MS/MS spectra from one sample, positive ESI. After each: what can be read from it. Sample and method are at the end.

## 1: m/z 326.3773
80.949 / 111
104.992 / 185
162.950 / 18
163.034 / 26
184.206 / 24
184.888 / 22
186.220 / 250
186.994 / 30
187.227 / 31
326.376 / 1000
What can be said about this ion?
Tentatively Didecyl-dimethylammonium, CCCCCCCCCC[N+](C)(C)CCCCCCCCCC or a related isomer (C22H48N, [M]+). Eluted at 758 s.

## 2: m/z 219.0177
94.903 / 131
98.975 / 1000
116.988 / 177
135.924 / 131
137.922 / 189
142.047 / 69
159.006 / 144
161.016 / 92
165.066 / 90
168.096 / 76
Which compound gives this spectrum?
Likely inorganic or metal-containing ion. Eluted at 810 s.

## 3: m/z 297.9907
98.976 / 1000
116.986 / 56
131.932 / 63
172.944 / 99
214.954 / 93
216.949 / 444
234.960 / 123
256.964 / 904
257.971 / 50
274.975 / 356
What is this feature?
Likely inorganic or metal-containing ion. Eluted at 824 s.

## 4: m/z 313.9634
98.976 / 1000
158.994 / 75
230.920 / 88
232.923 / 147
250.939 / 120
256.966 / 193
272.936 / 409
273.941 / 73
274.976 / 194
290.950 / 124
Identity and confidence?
Likely inorganic or metal-containing ion. Eluted at 827 s.

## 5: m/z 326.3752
123.080 / 18
184.206 / 46 [C12H26N+]
186.221 / 221 [C12H28N+]
187.221 / 35
191.026 / 23
210.082 / 14
239.128 / 24
245.956 / 41
286.984 / 22
326.376 / 1000 [precursor]
Best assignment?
Likely Didecyl-dimethylammonium, CCCCCCCCCC[N+](C)(C)CCCCCCCCCC or a close isomer (C22H48N, [M]+). Eluted at 738 s.
Candidates for C22H48N [M]+, with the chance of each: Didecyl-dimethylammonium, CCCCCCCCCC[N+](C)(C)CCCCCCCCCC (0.34); none of these (0.66)

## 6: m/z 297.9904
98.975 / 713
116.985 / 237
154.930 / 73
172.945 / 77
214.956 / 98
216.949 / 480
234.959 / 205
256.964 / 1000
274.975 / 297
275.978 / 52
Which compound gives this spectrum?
Likely inorganic or metal-containing ion. Eluted at 822 s.

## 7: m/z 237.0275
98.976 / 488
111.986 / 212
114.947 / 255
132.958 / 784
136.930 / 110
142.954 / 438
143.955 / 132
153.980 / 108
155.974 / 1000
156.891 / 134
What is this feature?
Likely inorganic or metal-containing ion. Eluted at 827 s.

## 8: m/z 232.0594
100.077 / 104
126.087 / 52 [C5H13NNaO+]
128.107 / 69 [C7H14NO+]
133.048 / 43 [C5H9O4+ (loss of C2H6NNaS)]
135.004 / 44
144.993 / 184 [C3H6NaO3S+ (loss of C4H9NO)]
148.089 / 71
149.076 / 83
190.093 / 43
232.059 / 1000 [precursor]
Identity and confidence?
[M+Na]+ of C7H15NO4S, probably 3[N-Morpholino]propane sulfonic acid, O=S(=O)(O)CCCN1CCOCC1. A better scan would help confirm this. Eluted at 751 s.
Candidates for C7H15NO4S [M+Na]+, with the chance of each: 3[N-Morpholino]propane sulfonic acid, O=S(=O)(O)CCCN1CCOCC1 (0.87); none of these (0.13)

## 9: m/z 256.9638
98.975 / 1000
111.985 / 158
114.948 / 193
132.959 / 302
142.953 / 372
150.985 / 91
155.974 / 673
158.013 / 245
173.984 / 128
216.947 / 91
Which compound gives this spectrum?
Likely inorganic or metal-containing ion. Eluted at 817 s.

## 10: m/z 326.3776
64.979 / 22
135.078 / 17
139.035 / 17
143.079 / 18
184.207 / 34 [C12H26N+]
186.221 / 172 [C12H28N+]
187.222 / 25
229.104 / 27
255.127 / 15
326.377 / 1000 [precursor]
What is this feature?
Tentatively Didecyl-dimethylammonium, CCCCCCCCCC[N+](C)(C)CCCCCCCCCC or a related isomer (C22H48N, [M]+). Likely class: Organonitrogen compounds. Eluted at 717 s.
Candidates for C22H48N [M]+, with the chance of each: Didecyl-dimethylammonium, CCCCCCCCCC[N+](C)(C)CCCCCCCCCC (0.34); none of these (0.66)

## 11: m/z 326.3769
104.993 / 22
157.081 / 21
184.890 / 16
185.116 / 15
186.221 / 205 [C12H28N+]
186.996 / 22
187.224 / 20
243.155 / 18
245.958 / 20
326.377 / 1000 [precursor]
What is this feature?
Tentatively Didecyl-dimethylammonium, CCCCCCCCCC[N+](C)(C)CCCCCCCCCC or a related isomer (C22H48N, [M]+). Eluted at 754 s.
Candidates for C22H48N [M]+, with the chance of each: Didecyl-dimethylammonium, CCCCCCCCCC[N+](C)(C)CCCCCCCCCC (0.34); none of these (0.66)

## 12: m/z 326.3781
129.068 / 13
141.068 / 15
144.946 / 14
181.085 / 16
184.208 / 24
186.222 / 205 [C12H28N+]
187.221 / 42
245.962 / 23
248.090 / 14
326.378 / 1000 [precursor]
Which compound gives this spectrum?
Tentatively Didecyl-dimethylammonium, CCCCCCCCCC[N+](C)(C)CCCCCCCCCC or a related isomer (C22H48N, [M]+). Eluted at 735 s.
Candidates for C22H48N [M]+, with the chance of each: Didecyl-dimethylammonium, CCCCCCCCCC[N+](C)(C)CCCCCCCCCC (0.34); none of these (0.66)

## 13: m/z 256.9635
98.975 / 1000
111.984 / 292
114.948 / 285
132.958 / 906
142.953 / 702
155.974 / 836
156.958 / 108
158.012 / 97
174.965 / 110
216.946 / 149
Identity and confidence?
Likely inorganic or metal-containing ion. Eluted at 820 s.

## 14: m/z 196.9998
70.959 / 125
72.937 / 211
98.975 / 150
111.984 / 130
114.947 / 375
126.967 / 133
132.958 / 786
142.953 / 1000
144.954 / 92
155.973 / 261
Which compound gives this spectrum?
Likely inorganic or metal-containing ion. Eluted at 823 s.

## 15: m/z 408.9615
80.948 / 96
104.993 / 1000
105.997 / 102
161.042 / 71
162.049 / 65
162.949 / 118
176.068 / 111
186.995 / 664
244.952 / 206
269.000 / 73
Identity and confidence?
Likely salt cluster ion: C8H12O8ClNa6+. Eluted at 771 s.

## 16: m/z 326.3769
111.041 / 18
142.077 / 20
143.086 / 24
153.091 / 15
185.198 / 17
186.220 / 209 [C12H28N+]
187.226 / 57
193.083 / 18
208.105 / 16
326.376 / 1000 [precursor]
Best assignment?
Tentatively Didecyl-dimethylammonium, CCCCCCCCCC[N+](C)(C)CCCCCCCCCC or a related isomer (C22H48N, [M]+). Likely class: Organonitrogen compounds. Eluted at 720 s.
Candidates for C22H48N [M]+, with the chance of each: Didecyl-dimethylammonium, CCCCCCCCCC[N+](C)(C)CCCCCCCCCC (0.62); none of these (0.38)

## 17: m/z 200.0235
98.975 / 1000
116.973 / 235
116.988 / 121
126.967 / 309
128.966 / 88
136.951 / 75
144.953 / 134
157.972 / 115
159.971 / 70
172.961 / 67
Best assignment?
Likely inorganic or metal-containing ion. Eluted at 797 s.

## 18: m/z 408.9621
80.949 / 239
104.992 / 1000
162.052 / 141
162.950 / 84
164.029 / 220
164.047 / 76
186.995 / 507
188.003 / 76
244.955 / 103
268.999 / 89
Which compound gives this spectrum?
Likely salt cluster ion: C8H12O8ClNa6+. Eluted at 769 s.

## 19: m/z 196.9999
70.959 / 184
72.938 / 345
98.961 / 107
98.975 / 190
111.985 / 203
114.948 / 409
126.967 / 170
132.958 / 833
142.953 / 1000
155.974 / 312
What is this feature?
Likely inorganic or metal-containing ion. Eluted at 824 s.

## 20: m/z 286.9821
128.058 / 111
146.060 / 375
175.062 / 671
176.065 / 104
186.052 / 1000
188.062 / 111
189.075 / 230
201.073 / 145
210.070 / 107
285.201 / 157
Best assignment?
Formula: undetermined. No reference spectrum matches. Eluted at 713 s.

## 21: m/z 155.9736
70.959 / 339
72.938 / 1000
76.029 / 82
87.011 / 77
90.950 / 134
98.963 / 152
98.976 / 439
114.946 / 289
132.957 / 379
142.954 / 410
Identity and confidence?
Likely inorganic or metal-containing ion. Eluted at 816 s.

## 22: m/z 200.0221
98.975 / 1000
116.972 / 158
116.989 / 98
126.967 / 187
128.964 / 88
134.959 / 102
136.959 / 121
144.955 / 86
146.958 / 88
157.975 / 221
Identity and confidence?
Likely inorganic or metal-containing ion. Eluted at 798 s.

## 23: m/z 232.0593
82.948 / 21
104.992 / 25
126.978 / 29
128.106 / 87 [C7H14NO+]
144.992 / 218 [C3H6NaO3S+ (loss of C4H9NO)]
173.988 / 21
190.093 / 21
232.060 / 1000 [precursor]
What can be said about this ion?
Likely 3[N-Morpholino]propane sulfonic acid, O=S(=O)(O)CCCN1CCOCC1 or a close isomer (C7H15NO4S, [M+Na]+). Eluted at 754 s.
Candidates for C7H15NO4S [M+Na]+, with the chance of each: 3[N-Morpholino]propane sulfonic acid, O=S(=O)(O)CCCN1CCOCC1 (0.31); none of these (0.69)

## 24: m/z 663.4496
383.140 / 90 [C22H24O4P+]
439.201 / 289 [C26H32O4P+]
440.203 / 61
495.262 / 1000 [C30H40O4P+]
496.267 / 379
551.323 / 913 [C34H48O4P+]
552.331 / 262 [C34H49O4P+•]
607.387 / 606 [C38H56O4P+ (loss of C4H8)]
608.386 / 163
663.451 / 237 [precursor]
What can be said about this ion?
[M+H]+ of C42H63O4P, probably Tris(2,4-di-tert-butylphenyl)phosphate, CC(C)(C)c1ccc(OP(=O)(Oc2ccc(C(C)(C)C)cc2C(C)(C)C)Oc2ccc(C(C)(C)C)cc2C(C)(C)C)c(C(C)(C)C)c1. Likely class: Organic phosphoric acids and derivatives. Eluted at 722 s.
Candidates for C42H63O4P [M+H]+, with the chance of each: Tris(2,4-di-tert-butylphenyl)phosphate, CC(C)(C)c1ccc(OP(=O)(Oc2ccc(C(C)(C)C)cc2C(C)(C)C)Oc2ccc(C(C)(C)C)cc2C(C)(C)C)c(C(C)(C)C)c1 (0.84); none of these (0.16)

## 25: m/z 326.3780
129.069 / 22
137.131 / 13
184.206 / 79 [C12H26N+]
186.221 / 253 [C12H28N+]
187.230 / 18
241.176 / 14
245.920 / 19
246.149 / 14
267.154 / 16
326.377 / 1000 [precursor]
What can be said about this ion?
Likely Didecyl-dimethylammonium, CCCCCCCCCC[N+](C)(C)CCCCCCCCCC or a close isomer (C22H48N, [M]+). Likely class: Organonitrogen compounds. Eluted at 737 s.
Candidates for C22H48N [M]+, with the chance of each: Didecyl-dimethylammonium, CCCCCCCCCC[N+](C)(C)CCCCCCCCCC (0.34); none of these (0.66)

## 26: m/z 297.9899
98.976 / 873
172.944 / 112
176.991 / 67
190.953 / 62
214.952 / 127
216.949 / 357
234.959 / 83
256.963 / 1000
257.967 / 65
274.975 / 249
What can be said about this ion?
Likely inorganic or metal-containing ion. Eluted at 825 s.

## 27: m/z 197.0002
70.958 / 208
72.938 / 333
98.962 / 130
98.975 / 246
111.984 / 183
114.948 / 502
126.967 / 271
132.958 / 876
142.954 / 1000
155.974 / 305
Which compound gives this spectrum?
Likely inorganic or metal-containing ion. Eluted at 822 s.

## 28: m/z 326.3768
74.095 / 16
95.087 / 17
123.041 / 29
155.086 / 22
186.221 / 344 [C12H28N+]
187.224 / 19
197.076 / 21
227.089 / 19
286.983 / 21
326.377 / 1000 [precursor]
Which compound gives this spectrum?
Likely Didecyl-dimethylammonium, CCCCCCCCCC[N+](C)(C)CCCCCCCCCC or a close isomer (C22H48N, [M]+). Likely class: Organonitrogen compounds. A better scan would help confirm this. Eluted at 718 s.
Candidates for C22H48N [M]+, with the chance of each: Didecyl-dimethylammonium, CCCCCCCCCC[N+](C)(C)CCCCCCCCCC (0.75); dimethyl-bis(8-methylnonyl)azanium, CC(C)CCCCCCC[N+](C)(C)CCCCCCCC(C)C (0.03); none of these (0.22)

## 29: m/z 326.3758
137.057 / 17
179.062 / 18
183.061 / 23
184.205 / 27 [C12H26N+]
186.220 / 194 [C12H28N+]
187.226 / 40
210.082 / 21
241.104 / 15
271.146 / 16
326.377 / 1000 [precursor]
Which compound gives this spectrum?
Likely Didecyl-dimethylammonium, CCCCCCCCCC[N+](C)(C)CCCCCCCCCC or a close isomer (C22H48N, [M]+). Eluted at 700 s.
Candidates for C22H48N [M]+, with the chance of each: Didecyl-dimethylammonium, CCCCCCCCCC[N+](C)(C)CCCCCCCCCC (0.34); decyl-dimethyl-(8-methylnonyl)azanium, CCCCCCCCCC[N+](C)(C)CCCCCCCC(C)C (0.03); none of these (0.63)

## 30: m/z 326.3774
64.976 / 15
74.062 / 21
98.983 / 15
184.203 / 21
186.221 / 199 [C12H28N+]
187.223 / 27
197.083 / 19
221.124 / 23
245.958 / 19
326.376 / 1000 [precursor]
Annotation?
Tentatively Didecyl-dimethylammonium, CCCCCCCCCC[N+](C)(C)CCCCCCCCCC or a related isomer (C22H48N, [M]+). Likely class: Organonitrogen compounds. A better scan would help confirm this. Eluted at 702 s.
Candidates for C22H48N [M]+, with the chance of each: Didecyl-dimethylammonium, CCCCCCCCCC[N+](C)(C)CCCCCCCCCC (0.31); none of these (0.69)

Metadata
Sample origin: Pseudomonas aeruginosa
Acquired on: impact
Preparation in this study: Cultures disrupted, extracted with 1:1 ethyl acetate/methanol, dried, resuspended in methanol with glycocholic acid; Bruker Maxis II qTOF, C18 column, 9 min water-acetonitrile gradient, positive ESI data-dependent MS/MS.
Sample: strain: PAO1; porcine gastric mucin % w/v: 0.5; time: 72 h; medium: SCFM3 artificial sputum medium; setting: static 24-well plate, 37 C
Data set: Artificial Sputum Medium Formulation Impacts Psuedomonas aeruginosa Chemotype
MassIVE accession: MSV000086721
